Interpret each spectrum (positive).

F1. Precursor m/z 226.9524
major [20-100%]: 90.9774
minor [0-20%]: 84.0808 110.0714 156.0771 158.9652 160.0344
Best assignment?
Reads as inorganic or metal-containing ion. Observed at 17 s.

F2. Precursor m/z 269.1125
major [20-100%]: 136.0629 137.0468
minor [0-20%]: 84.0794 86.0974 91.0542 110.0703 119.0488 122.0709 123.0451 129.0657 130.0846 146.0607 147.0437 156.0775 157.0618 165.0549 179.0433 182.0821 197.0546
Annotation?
By mass alone: 123.0451 C7H7O2+, 122.0709 C6H8N3+, 86.0974 C5H12N+. Formula candidates: C12H17N2O5+, score 0.15. Observed at 49 s.

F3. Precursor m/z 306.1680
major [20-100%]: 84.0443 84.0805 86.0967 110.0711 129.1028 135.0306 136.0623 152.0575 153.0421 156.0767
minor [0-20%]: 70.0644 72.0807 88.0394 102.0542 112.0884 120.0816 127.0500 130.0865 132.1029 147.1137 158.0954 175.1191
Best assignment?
By mass alone: 129.1028 C6H13N2O+, 110.0711 C5H8N3+, 84.0805 C5H10N+. Possible markers: 110.0711 (histidine immonium), 84.0805 (lysine or pipecolate immonium). Observed at 193 s.

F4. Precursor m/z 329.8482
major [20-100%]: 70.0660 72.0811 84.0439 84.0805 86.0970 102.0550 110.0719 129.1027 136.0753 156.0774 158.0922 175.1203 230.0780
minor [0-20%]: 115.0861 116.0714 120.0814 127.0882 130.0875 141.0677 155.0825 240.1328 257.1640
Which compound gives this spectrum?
By mass alone: 129.1027 C6H13N2O+, 86.0970 C5H12N+, 84.0805 C5H10N+. Possible markers: 86.0970 (leucine or isoleucine immonium), 84.0805 (lysine or pipecolate immonium). Observed at 194 s.

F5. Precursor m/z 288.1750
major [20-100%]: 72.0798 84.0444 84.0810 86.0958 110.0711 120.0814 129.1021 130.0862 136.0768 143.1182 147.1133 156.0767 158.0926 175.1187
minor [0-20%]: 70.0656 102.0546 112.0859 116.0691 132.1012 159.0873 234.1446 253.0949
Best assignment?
By mass alone: 110.0711 C5H8N3+, 86.0958 C5H12N+, 84.0810 C5H10N+. Possible markers: 110.0711 (histidine immonium), 86.0958 (leucine or isoleucine immonium), 84.0810 (lysine or pipecolate immonium). Formula candidates: C13H26N3O2S+, score 0.33. Observed at 202 s.

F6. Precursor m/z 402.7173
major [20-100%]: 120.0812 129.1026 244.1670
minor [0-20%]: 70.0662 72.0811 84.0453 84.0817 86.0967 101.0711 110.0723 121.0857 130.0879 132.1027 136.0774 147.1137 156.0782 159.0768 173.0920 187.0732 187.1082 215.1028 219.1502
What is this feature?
By mass alone: 159.0768 C6H11N2O3+, 120.0812 C8H10N+, 86.0967 C5H12N+. Possible markers: 120.0812 (phenylalanine immonium), 86.0967 (leucine or isoleucine immonium). Observed at 210 s.

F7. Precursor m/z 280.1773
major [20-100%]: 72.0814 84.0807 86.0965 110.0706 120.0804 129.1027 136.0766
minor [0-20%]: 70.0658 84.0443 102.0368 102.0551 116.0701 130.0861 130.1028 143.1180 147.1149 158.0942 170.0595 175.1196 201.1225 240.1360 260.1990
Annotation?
By mass alone: 129.1027 C6H13N2O+, 86.0965 C5H12N+, 84.0807 C5H10N+. Possible markers: 86.0965 (leucine or isoleucine immonium), 84.0807 (lysine or pipecolate immonium). Formula candidates: C13H22N5O2+, score 0.18. Observed at 211 s.

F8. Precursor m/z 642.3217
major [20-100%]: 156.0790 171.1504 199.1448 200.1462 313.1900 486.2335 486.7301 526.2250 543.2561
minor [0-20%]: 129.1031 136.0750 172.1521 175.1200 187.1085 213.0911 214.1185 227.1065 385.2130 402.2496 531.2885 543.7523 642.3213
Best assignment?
By mass alone: 171.1504 C9H19N2O+, 129.1031 C6H13N2O+. Observed at 214 s.

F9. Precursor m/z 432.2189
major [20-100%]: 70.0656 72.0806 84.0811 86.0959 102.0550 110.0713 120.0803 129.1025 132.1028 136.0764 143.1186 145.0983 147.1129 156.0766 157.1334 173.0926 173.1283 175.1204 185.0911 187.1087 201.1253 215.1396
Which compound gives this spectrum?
By mass alone: 136.0764 C8H10NO+, 110.0713 C5H8N3+, 86.0959 C5H12N+. Possible markers: 136.0764 (tyrosine immonium), 110.0713 (histidine immonium), 86.0959 (leucine or isoleucine immonium). Observed at 215 s.

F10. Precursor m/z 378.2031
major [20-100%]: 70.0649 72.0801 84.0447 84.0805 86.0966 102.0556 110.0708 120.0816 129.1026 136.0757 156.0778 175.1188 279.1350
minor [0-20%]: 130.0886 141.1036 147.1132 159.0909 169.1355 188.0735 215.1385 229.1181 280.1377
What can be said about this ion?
By mass alone: 110.0708 C5H8N3+, 86.0966 C5H12N+, 84.0805 C5H10N+. Possible markers: 110.0708 (histidine immonium), 86.0966 (leucine or isoleucine immonium), 84.0805 (lysine or pipecolate immonium). Formula candidates: C19H28N3O5+, score 0.23. Observed at 218 s.

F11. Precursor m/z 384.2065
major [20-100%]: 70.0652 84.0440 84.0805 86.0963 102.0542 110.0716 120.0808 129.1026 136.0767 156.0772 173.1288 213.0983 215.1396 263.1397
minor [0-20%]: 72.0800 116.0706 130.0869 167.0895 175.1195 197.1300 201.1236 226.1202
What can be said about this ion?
By mass alone: 136.0767 C8H10NO+, 86.0963 C5H12N+, 84.0805 C5H10N+. Possible markers: 136.0767 (tyrosine immonium), 86.0963 (leucine or isoleucine immonium), 84.0805 (lysine or pipecolate immonium). Observed at 220 s.

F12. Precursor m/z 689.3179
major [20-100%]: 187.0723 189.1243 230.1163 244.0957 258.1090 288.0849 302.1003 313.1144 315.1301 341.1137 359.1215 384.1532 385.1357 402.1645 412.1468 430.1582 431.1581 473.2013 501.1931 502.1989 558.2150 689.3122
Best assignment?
No annotation. Observed at 222 s.

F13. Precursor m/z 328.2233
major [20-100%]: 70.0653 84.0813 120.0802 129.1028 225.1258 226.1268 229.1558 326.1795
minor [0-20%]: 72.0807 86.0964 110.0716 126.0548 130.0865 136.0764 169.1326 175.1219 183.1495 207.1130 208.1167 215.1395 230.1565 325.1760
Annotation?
Best ion formula, uncertain: C16H30N3O4+. Observed at 226 s.

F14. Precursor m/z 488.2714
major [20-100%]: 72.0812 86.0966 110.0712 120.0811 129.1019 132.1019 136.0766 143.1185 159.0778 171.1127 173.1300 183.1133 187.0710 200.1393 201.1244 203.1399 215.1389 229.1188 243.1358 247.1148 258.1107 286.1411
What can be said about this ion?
C21H38N5O8+; most likely C21H37N5O8 as [M+H]+. No structure assigned. A better scan would help confirm this. Observed at 227 s.

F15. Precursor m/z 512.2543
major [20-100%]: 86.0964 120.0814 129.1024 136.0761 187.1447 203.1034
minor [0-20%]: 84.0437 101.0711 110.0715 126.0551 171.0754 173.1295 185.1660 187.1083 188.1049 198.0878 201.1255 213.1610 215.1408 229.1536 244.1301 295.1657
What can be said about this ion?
By mass alone: 120.0814 C8H10N+, 86.0964 C5H12N+, 84.0437 C4H6NO+. Possible markers: 120.0814 (phenylalanine immonium), 86.0964 (leucine or isoleucine immonium), 84.0437 (glutamate or glutamine fragment). Observed at 231 s.

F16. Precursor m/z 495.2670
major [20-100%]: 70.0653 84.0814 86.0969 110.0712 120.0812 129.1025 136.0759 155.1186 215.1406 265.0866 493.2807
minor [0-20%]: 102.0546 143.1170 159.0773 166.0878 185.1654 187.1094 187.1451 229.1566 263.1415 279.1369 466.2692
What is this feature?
By mass alone: 120.0812 C8H10N+, 110.0712 C5H8N3+, 86.0969 C5H12N+. Possible markers: 120.0812 (phenylalanine immonium), 110.0712 (histidine immonium), 86.0969 (leucine or isoleucine immonium). Observed at 235 s.

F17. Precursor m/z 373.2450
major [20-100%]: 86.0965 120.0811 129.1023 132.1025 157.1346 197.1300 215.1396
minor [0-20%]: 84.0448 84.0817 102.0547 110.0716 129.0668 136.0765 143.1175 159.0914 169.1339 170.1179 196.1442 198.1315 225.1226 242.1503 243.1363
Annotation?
Main product ions: 215.1396 C10H19N2O3+, 197.1300 C10H17N2O2+, 157.1346 C8H17N2O+, 132.1025 C6H14NO2+, 129.1023 C6H13N2O+, 86.0965 C5H12N+. C17H33N4O5+; most likely C17H32N4O5 as [M+H]+. No structure assigned. Observed at 241 s.

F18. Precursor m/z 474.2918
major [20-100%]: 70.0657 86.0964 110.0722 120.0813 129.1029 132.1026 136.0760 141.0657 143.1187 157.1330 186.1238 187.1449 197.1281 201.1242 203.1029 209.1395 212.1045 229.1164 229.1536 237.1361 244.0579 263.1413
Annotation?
By mass alone: 129.1029 C6H13N2O+, 120.0813 C8H10N+, 86.0964 C5H12N+. Possible markers: 120.0813 (phenylalanine immonium), 86.0964 (leucine or isoleucine immonium). Observed at 246 s.

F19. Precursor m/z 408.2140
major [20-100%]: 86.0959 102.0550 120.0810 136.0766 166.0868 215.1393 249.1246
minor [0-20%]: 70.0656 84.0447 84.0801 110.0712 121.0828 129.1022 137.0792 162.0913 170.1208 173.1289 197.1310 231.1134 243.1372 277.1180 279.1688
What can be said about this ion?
Fragments: 215.1393 C10H19N2O3+, 120.0810 C8H10N+, 86.0959 C5H12N+. [M+H]+ of C20H29N3O6; a weak lead is Glu-Leu-Phe, CC(C)CC(NC(=O)C(N)CCC(=O)O)C(=O)NC(Cc1ccccc1)C(=O)O or something close to it. Likely class: Polypeptides. Observed at 252 s.
Candidates for C20H29N3O6 [M+H]+, with the chance of each: 0.58 Glu-Leu-Phe, CC(C)CC(NC(=O)C(N)CCC(=O)O)C(=O)NC(Cc1ccccc1)C(=O)O; 0.09 Glu-Ile-Phe, CCC(C)C(NC(=O)C(N)CCC(=O)O)C(=O)NC(Cc1ccccc1)C(=O)O; 0.33 something else

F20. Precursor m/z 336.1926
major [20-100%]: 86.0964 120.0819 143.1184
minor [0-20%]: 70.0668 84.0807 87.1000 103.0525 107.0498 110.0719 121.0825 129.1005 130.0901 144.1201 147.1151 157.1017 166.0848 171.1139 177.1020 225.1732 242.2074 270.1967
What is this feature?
Main product ions: 143.1184 C7H15N2O+, 120.0819 C8H10N+, 86.0964 C5H12N+. [M+H]+ of C17H25N3O4; a weak lead is Gly-Leu-Phe, CC(C)CC(NC(=O)CN)C(=O)NC(Cc1ccccc1)C(=O)O or something close to it. Observed at 255 s.
Candidates for C17H25N3O4 [M+H]+, with the chance of each: 0.29 Gly-Leu-Phe, CC(C)CC(NC(=O)CN)C(=O)NC(Cc1ccccc1)C(=O)O; 0.05 Gly-Phe-Leu, CC(C)CC(NC(=O)C(Cc1ccccc1)NC(=O)CN)C(=O)O; 0.05 Gly-Phe-Ile, CCC(C)C(NC(=O)C(Cc1ccccc1)NC(=O)CN)C(=O)O; 0.05 Gly-Ile-Phe, CCC(C)C(NC(=O)CN)C(=O)NC(Cc1ccccc1)C(=O)O; 0.56 something else

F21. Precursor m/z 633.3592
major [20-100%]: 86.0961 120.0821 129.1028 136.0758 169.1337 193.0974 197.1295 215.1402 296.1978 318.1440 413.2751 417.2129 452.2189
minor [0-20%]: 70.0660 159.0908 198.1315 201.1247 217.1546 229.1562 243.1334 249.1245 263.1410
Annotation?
C31H49N6O8+; most likely C31H48N6O8 as [M+H]+. No structure assigned. Observed at 257 s.
Candidates for C31H48N6O8 [M+H]+, with the chance of each: 0.20 CC(C)C(NC(=O)C(NC(=O)C(NC(=O)C1CCCN1C(=O)C(Cc1ccc(O)cc1)NC(=O)CN)C(C)C)C(C)C)C(=O)O (in silico); 0.80 something else

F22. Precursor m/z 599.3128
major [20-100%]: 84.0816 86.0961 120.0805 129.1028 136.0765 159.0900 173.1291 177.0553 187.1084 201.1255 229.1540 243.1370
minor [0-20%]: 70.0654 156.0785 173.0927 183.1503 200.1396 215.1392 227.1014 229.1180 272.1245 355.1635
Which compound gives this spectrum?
By mass alone: 136.0765 C8H10NO+, 129.1028 C6H13N2O+, 86.0961 C5H12N+. Possible markers: 136.0765 (tyrosine immonium), 86.0961 (leucine or isoleucine immonium). Observed at 262 s.

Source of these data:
Sample origin: Rattus norvegicus
MS platform: impact
Study design: Untargeted LC-MS/MS metabolomics of rat cecal contents arranged in a 96-deep-well plate, with blank wells interleaved between samples.
Sample: material: cecal content; method: C18 reversed-phase UHPLC, positive mode, Bruker maXis Impact
Tags: GNPS, Metabolomics
